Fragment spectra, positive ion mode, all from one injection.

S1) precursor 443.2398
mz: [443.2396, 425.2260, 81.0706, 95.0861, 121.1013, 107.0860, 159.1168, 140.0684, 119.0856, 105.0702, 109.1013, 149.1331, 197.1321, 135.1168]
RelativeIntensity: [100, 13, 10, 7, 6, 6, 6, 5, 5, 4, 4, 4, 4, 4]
Fragments with one fitting formula: 159.1168 C12H15+, 149.1331 C11H17+, 135.1168 C10H15+, 121.1013 C9H13+, 119.0856 C9H11+, 109.1013 C8H13+, 107.0860 C8H11+, 105.0702 C8H9+, 95.0861 C7H11+, 81.0706 C6H9+. Formula: undetermined. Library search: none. Observed at 3.9 min.

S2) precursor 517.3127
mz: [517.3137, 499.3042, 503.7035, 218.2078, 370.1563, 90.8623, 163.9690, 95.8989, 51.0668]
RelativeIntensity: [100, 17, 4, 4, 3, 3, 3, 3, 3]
Best ion formula, uncertain: C28H46NaO7+. This scan alone may not settle the call. Observed at 3.9 min.

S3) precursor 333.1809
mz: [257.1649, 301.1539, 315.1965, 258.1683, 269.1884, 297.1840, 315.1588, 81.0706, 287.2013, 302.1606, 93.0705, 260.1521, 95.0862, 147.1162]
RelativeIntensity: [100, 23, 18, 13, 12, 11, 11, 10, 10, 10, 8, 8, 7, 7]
label: ["C16H21N2O+", null, null, null, null, null, null, "C6H9+", null, null, "C7H9+", null, "C7H11+", "C11H15+"]
Ion C18H25N2O4+, likely [M+H]+ of C18H24N2O4; structure open. (p = 0.71). Observed at 3.9 min.

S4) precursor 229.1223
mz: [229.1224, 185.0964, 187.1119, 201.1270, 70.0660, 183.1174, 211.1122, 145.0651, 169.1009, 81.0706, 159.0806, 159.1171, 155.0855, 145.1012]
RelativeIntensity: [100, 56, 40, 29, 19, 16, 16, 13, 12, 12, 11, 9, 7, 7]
Losses from the precursor: H2O to 211.1122, CO to 201.1270, C2H2O to 187.1119, CH2O2 to 183.1174. Fragments with one fitting formula: 169.1009 C13H13+, 159.1171 C12H15+, 155.0855 C12H11+, 145.1012 C11H13+, 81.0706 C6H9+. Formula: undetermined. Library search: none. Observed at 4.0 min.

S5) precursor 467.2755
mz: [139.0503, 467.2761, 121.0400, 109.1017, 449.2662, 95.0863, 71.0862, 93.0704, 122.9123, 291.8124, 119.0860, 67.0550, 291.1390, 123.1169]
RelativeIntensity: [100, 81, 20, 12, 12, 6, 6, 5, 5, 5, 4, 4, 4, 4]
label: ["C6H7N2O2+", "C24H39N2O7+ (precursor)", "C6H5N2O+", "C8H13+", "C24H37N2O6+", "C7H11+", "C5H11+", "C7H9+", null, null, "C9H11+", "C5H7+", null, "C9H15+"]
Best ion formula, uncertain: C24H39N2O7+. This scan alone may not settle the call. (p = 0.68). Observed at 4.0 min.

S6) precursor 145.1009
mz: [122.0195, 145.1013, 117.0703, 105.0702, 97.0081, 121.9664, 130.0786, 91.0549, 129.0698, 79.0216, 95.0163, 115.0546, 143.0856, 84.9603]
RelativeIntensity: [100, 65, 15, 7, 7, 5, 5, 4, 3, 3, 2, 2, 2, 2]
The ion is C11H13+. Some main peaks are unassigned, so the spectrum may be mixed. Observed at 4.0 min.

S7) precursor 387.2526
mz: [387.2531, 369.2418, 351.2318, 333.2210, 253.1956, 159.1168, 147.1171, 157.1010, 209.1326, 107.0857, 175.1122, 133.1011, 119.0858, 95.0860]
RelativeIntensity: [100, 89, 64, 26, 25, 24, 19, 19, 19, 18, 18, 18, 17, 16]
label: ["C24H35O4+ (precursor)", null, "C24H31O2+", "C24H29O+", "C19H25+", "C12H15+", "C11H15+", "C12H13+", "C16H17+", "C8H11+", "C12H15O+", "C10H13+", "C9H11+", "C7H11+"]
The ion is C24H35O4+. (p = 1.00). Observed at 4.0 min.

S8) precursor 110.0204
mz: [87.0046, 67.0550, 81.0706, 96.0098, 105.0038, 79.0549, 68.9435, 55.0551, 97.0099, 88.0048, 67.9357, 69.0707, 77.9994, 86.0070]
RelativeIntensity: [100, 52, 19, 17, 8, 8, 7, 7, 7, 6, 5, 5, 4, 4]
Reads as magnesium adduct ion (MgC2H4N3O+). This scan alone may not settle the call. (p = 0.90). Observed at 4.1 min.

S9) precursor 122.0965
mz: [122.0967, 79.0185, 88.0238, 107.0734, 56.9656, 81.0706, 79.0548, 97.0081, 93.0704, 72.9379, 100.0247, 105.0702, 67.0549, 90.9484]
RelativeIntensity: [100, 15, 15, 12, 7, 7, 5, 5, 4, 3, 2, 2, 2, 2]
The ion is C8H12N+. Observed at 4.1 min.

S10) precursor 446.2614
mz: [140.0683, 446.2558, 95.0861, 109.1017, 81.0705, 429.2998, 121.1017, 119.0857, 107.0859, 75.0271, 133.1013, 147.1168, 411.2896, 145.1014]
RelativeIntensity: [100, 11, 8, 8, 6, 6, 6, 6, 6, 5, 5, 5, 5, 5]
Fragments with one fitting formula: 121.1017 C9H13+, 119.0857 C9H11+, 109.1017 C8H13+, 107.0859 C8H11+, 95.0861 C7H11+, 81.0705 C6H9+. Formula: undetermined. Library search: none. Observed at 4.1 min.

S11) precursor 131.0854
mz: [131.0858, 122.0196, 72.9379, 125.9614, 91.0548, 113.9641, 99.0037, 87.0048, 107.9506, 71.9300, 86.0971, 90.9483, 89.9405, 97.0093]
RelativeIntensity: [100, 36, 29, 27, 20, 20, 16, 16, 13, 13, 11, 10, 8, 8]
Fragments with one fitting formula: 91.0548 C7H7+. Commonly read as 91.0548 (benzyl or tropylium), though other structures fit. Formula: undetermined. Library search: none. Observed at 4.1 min.

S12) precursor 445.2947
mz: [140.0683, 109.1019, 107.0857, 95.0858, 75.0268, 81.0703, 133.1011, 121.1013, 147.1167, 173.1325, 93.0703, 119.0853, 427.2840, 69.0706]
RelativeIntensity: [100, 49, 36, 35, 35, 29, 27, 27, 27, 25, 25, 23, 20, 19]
label: [null, "C8H13+", "C8H11+", "C7H11+", null, "C6H9+", "C10H13+", "C9H13+", "C11H15+", "C13H17+", "C7H9+", "C9H11+", "C27H39O4+", "C5H9+"]
The ion is C27H41O5+. (p = 0.90). Observed at 4.1 min.
Candidates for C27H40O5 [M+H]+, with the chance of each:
- CC1COC2(OC3CC4C5CCC6CC(O)CCC6(C)C5CC(=O)C4(C)C3C2C)C(=O)C1 10%
- CC1COC2(OC3CC4C5CC(=O)C6CC(O)CCC6(C)C5CCC4(C)C3C2C)C(=O)C1 8%
- something else 82%

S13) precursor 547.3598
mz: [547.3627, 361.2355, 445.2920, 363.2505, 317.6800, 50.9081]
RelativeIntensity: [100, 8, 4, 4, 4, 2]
label: ["C30H52NaO7+ (precursor)", "C20H34NaO4+", "C25H42NaO5+", "C20H36NaO4+", null, null]
Best ion formula, uncertain: C30H52NaO7+. (p = 0.88). Observed at 4.2 min.
Candidates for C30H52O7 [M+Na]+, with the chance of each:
- CC(C)(O)C1CCC(C)(C2CCC(C)(C3CCC(C4(C)CCC(C5(C)CCC(C(C)(C)O)O5)O4)O3)O2)O1 7%
- CCCCCC(C=CC1C(OC2CCCCO2)CC(O)C1CCCCCCC(=O)O)OC1CCCCO1 6%
- CCCCCC(C=CC1C(OC(=O)C(C)(C)C)CC(O)C1CCCCCCC(=O)O)OC(=O)C(C)(C)C (in silico) 3%
- something else 84%

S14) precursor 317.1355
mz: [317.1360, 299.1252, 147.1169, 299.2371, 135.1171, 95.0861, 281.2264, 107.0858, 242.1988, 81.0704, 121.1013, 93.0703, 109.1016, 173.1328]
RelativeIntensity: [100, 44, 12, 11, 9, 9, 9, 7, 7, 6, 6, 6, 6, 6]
label: ["C16H22NaO5+ (precursor)", "C16H20NaO4+", "C11H15+", null, "C10H15+", "C7H11+", null, "C8H11+", null, "C6H9+", "C9H13+", "C7H9+", "C8H13+", "C13H17+"]
Ion C16H22NaO5+, likely [M+Na]+ of C16H22O5; structure open. (p = 0.88). Observed at 4.2 min.

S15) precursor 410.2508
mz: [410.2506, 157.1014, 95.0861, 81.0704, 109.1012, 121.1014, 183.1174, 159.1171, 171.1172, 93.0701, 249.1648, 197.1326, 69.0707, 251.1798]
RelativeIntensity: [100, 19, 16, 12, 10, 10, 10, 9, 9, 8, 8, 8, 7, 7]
label: ["C20H37NNaO6+ (precursor)", "C12H13+", "C7H11+", "C6H9+", "C8H13+", "C9H13+", "C14H15+", "C12H15+", "C13H15+", "C7H9+", null, "C15H17+", "C5H9+", "C19H23+"]
Best ion formula, uncertain: C20H37NNaO6+. Another ion of the same compound would help confirm this. (p = 0.72). Observed at 4.2 min.

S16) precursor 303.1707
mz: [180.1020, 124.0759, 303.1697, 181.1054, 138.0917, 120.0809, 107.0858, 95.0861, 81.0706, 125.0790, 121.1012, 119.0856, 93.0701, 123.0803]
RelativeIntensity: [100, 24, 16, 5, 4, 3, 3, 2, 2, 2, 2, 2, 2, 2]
label: ["C10H14NO2+", "C7H10NO+", "C17H23N2O3+ (precursor)", null, "C8H12NO+", null, null, null, null, null, null, null, null, null]
Best ion formula, uncertain: C17H23N2O3+. (p = 0.53). Observed at 4.2 min.

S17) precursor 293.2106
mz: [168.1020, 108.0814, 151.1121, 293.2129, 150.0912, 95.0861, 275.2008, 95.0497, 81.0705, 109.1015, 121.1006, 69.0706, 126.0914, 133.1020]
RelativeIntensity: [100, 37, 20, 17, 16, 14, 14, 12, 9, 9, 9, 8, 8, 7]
The ion is C18H29O3+. Some main peaks are unassigned, so the spectrum may be mixed. Observed at 4.2 min.

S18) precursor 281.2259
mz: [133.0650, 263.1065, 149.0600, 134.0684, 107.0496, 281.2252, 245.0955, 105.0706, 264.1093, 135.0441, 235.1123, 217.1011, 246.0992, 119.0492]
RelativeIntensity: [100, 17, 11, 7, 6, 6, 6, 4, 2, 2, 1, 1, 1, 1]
The ion is C21H29+. This scan alone may not settle the call. Some main peaks are unassigned, so the spectrum may be mixed. Observed at 4.2 min.

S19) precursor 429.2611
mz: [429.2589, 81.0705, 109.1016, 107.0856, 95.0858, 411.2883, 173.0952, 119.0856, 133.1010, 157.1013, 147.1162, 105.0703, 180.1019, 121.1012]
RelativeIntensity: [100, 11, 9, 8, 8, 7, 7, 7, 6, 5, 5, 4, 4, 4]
Fragments with one fitting formula: 157.1013 C12H13+, 133.1010 C10H13+, 121.1012 C9H13+, 119.0856 C9H11+, 109.1016 C8H13+, 107.0856 C8H11+, 105.0703 C8H9+, 95.0858 C7H11+, 81.0705 C6H9+. Formula: undetermined. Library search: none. Observed at 4.2 min.

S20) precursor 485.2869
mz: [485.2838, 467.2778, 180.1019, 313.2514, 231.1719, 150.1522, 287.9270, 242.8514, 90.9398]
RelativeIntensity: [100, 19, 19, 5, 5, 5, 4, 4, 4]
Losses from the precursor: H2O to 467.2778. Formula: undetermined. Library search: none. Observed at 4.3 min.

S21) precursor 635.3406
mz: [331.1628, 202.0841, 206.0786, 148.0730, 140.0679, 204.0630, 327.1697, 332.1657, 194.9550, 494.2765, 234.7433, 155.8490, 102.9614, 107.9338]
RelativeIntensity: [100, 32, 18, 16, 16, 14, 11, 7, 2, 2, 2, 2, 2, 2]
Candidate ion formulas, none certain: C33H48N4NaO7+ (84% of fragment height). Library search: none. Observed at 4.3 min.

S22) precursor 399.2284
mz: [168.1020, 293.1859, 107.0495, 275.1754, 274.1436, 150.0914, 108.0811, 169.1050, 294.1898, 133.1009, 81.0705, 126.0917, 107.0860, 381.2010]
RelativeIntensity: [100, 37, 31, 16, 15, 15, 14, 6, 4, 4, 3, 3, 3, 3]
label: ["C9H14NO2+", "C16H25N2O3+", "C7H7O+", "C16H23N2O2+", "C16H20NO3+", "C9H12NO+", "C7H10N+", null, null, null, null, null, null, null]
Ion C23H31N2O4+, likely [M+H]+ of C23H30N2O4; structure open. (p = 0.83). Observed at 4.3 min.

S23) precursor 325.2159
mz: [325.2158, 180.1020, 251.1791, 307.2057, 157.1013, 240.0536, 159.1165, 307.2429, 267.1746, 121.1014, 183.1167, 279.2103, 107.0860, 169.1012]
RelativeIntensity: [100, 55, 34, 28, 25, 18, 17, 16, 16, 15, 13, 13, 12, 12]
label: ["C22H29O2+ (precursor)", null, "C19H23+", "C22H27O+", "C12H13+", null, "C12H15+", null, "C19H23O+", "C9H13+", "C14H15+", "C21H27+", "C8H11+", "C13H13+"]
The ion is C22H29O2+. (p = 1.00). Observed at 4.3 min.

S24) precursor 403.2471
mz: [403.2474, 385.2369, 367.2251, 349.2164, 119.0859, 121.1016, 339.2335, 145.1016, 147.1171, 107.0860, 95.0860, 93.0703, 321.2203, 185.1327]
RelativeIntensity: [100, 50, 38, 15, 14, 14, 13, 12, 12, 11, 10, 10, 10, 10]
label: ["C24H35O5+ (precursor)", "C24H33O4+", null, "C24H29O2+", "C9H11+", "C9H13+", "C23H31O2+", "C11H13+", "C11H15+", "C8H11+", "C7H11+", "C7H9+", null, "C14H17+"]
[M+H]+ of C24H34O5; probably Dehydrocholic acid, CC(CCC(=O)O)C1CCC2C3C(=O)CC4CC(=O)CCC4(C)C3CC(=O)C12C or a near isomer. (p = 0.82). Observed at 4.3 min.
Candidates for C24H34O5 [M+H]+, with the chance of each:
- Dehydrocholic acid, CC(CCC(=O)O)C1CCC2C3C(=O)CC4CC(=O)CCC4(C)C3CC(=O)C12C 20%
- 3,12,15-Trioxo-5beta-cholan-24-oic Acid, CC(CCC(=O)O)C1CC(=O)C2C3CCC4CC(=O)CCC4(C)C3CC(=O)C12C 11%
- CC(CCC(=O)O)C1CCC2C3CC(=O)C4CC(=O)CCC4(C)C3CC(=O)C12C 8%
- 1,3,7-Trioxo-5beta-cholan-24-oic Acid, CC(CCC(=O)O)C1CCC2C3C(=O)CC4CC(=O)CC(=O)C4(C)C3CCC12C 6%
- CC12C(=O)CC3C(C(=O)CC4(C)CC(=O)CCC34C)C1CCC2CCCC(=O)O 3%
- something else 52%

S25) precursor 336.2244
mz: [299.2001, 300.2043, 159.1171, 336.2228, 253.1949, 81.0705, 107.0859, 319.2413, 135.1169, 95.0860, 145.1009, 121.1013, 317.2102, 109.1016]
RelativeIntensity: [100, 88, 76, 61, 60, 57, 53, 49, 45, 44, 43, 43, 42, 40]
Ion C20H31O4+, likely [M+H]+ of C20H30O4; structure open. What was isolated is the M+1 isotope of that ion. (p = 0.82). Observed at 4.4 min.

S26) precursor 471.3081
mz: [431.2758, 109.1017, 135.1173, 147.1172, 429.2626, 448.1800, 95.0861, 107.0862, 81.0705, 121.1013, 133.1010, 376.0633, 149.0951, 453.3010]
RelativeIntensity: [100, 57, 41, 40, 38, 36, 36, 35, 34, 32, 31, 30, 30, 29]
Losses from the precursor: C3H6 to 429.2626. Fragments with one fitting formula: 147.1172 C11H15+, 135.1173 C10H15+, 133.1010 C10H13+, 121.1013 C9H13+, 109.1017 C8H13+, 107.0862 C8H11+, 95.0861 C7H11+, 81.0705 C6H9+. Formula: undetermined. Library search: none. Observed at 4.4 min.

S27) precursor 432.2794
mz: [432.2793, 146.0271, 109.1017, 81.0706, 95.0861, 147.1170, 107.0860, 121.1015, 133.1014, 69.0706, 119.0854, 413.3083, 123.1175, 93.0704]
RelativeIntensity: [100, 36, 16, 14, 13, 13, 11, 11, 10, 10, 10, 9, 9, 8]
Best ion formula, uncertain: C24H40NaO5+. What was isolated is the M+1 isotope of that ion. (p = 0.61). Observed at 4.4 min.

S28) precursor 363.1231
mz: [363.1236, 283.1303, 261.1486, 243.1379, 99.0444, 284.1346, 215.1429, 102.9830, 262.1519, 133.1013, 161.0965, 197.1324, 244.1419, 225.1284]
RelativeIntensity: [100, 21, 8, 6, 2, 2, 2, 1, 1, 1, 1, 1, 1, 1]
label: ["C17H24NaO5S+ (precursor)", "C16H20NaO3+", "C16H21O3+", "C16H19O2+", "C5H7O2+", null, "C15H19O+", "CH4NaO2S+", null, null, null, null, null, null]
Ion C17H24NaO5S+, likely [M+Na]+ of C17H24O5S; structure open. Another ion of the same compound would help confirm this. (p = 0.88). Observed at 4.4 min.

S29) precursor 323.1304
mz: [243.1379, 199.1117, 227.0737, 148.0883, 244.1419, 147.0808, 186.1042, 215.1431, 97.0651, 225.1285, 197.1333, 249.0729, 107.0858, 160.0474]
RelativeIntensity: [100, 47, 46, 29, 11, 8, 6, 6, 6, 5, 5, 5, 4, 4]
Candidate ion formulas, none certain: C17H23O4S+ (87% of fragment height). Top candidate: [M+H]+ of C17H22O4S. Assuming C17H23O4S+: fragment formulas: 243.1379 C16H19O2+, 227.0737 C11H15O3S+, 225.1285 C16H17O+, 215.1431 C15H19O+, 199.1117 C14H15O+, 197.1333 C15H17+, 147.0808 C10H11O+, 107.0858 C8H11+, 97.0651 C6H9O+. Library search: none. Observed at 4.4 min.

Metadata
Organism: Rattus norvegicus
Acquired on: Q Exactive
Preparation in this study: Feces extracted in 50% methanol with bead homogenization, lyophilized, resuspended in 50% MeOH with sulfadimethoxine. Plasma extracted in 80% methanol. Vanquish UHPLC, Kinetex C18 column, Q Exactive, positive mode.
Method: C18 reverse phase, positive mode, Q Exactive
Material: feces
Extract: methanol-water methanol-water (1:1)
Latitude and longitude as deposited: 42.06 N, 87.67 W
Treatment: control diet
Time: time point 4
Sleep: sleep deprivation
Strain: Sprague Dawley
Dataset: ONR Primary - Stool and Plasma
